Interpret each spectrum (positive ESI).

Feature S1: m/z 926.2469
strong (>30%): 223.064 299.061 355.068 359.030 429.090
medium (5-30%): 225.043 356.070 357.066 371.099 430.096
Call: Likely siloxane background ion. Confidence 0.95. RT 9.2 min.

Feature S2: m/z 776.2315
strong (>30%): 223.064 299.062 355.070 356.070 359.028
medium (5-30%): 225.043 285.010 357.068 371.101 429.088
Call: Likely siloxane background ion. Confidence 0.95. RT 9.0 min.

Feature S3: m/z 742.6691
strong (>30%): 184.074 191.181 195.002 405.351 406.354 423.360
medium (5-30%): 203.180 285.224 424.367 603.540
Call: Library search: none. No confident formula. RT 8.8 min.

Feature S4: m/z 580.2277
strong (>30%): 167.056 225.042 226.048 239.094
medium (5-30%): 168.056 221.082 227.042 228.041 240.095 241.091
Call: Likely siloxane background ion. This scan alone may not settle the call. Confidence 0.93. RT 8.9 min.

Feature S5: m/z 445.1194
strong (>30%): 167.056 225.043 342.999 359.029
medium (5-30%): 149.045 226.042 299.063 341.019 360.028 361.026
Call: Likely siloxane background ion. Confidence 0.95. RT 9.1 min.

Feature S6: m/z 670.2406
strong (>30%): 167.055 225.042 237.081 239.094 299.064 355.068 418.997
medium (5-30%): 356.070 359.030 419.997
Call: Likely siloxane background ion. Confidence 0.95. RT 8.9 min.

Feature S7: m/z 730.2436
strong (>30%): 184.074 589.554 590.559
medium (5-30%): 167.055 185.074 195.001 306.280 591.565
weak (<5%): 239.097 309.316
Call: Likely siloxane background ion. This scan alone may not settle the call. Confidence 0.93. RT 8.7 min.

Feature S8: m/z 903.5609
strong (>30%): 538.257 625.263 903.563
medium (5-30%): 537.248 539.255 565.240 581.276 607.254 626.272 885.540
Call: [M+H]+ of C55H74N4O7; a weak lead is C=Cc1c(C)c2cc3nc(c4c5nc(cc6[nH]c(cc1[nH]2)c(C)c6CC)C(C)=C5C(=O)OC4(O)C(=O)OC)C(CCC(=O)OCC=C(C)CCCC(C)CCCC(C)CCCC(C)C)C3C or something close to it. This scan alone may not settle the call. Confidence 0.57. RT 8.7 min.
Peaks:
903.563: C55H75N4O7+ (precursor)
626.272: C35H38N4O7+•
625.263: C35H37N4O7+
607.254: C35H35N4O6+
581.276: C34H37N4O5+
537.248: C32H33N4O4+
Candidates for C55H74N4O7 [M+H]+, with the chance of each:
57% C=Cc1c(C)c2cc3nc(c4c5nc(cc6[nH]c(cc1[nH]2)c(C)c6CC)C(C)=C5C(=O)OC4(O)C(=O)OC)C(CCC(=O)OCC=C(C)CCCC(C)CCCC(C)CCCC(C)C)C3C
43% something else

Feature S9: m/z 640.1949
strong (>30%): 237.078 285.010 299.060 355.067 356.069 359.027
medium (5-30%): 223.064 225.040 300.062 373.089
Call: Likely siloxane background ion. Confidence 0.95. RT 8.9 min.

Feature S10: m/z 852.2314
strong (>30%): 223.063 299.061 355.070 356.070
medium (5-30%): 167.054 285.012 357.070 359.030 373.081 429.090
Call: Likely siloxane background ion. Confidence 0.95. RT 8.8 min.

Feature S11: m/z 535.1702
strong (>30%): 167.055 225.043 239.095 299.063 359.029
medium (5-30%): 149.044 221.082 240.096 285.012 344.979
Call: Likely siloxane background ion. Confidence 0.95. RT 9.0 min.

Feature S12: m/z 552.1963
strong (>30%): 223.064 225.043 285.009 299.061 355.071
medium (5-30%): 239.095 300.063 303.020 356.069 359.028
Call: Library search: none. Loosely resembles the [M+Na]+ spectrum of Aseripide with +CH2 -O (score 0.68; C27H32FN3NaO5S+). No confident formula. RT 8.9 min.

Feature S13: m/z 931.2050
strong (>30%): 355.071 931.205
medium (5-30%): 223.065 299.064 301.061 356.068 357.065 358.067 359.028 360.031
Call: Likely siloxane background ion. Confidence 0.95. RT 9.2 min.

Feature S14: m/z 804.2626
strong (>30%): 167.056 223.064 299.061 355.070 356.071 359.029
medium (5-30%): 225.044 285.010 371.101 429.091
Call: Likely siloxane background ion. Confidence 0.95. RT 9.0 min.

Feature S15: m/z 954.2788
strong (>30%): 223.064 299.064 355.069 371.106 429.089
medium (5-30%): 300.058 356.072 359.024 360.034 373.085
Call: Likely siloxane background ion. Confidence 0.95. RT 9.1 min.

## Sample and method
Acquired on: maXis
Study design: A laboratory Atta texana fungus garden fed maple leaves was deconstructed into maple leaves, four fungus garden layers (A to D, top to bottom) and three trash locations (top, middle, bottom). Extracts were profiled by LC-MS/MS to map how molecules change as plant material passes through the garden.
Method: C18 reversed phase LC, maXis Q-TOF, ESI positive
Run type: blank
Study: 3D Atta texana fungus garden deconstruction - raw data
Keywords: Atta texana, Fungus-growing Atta texana
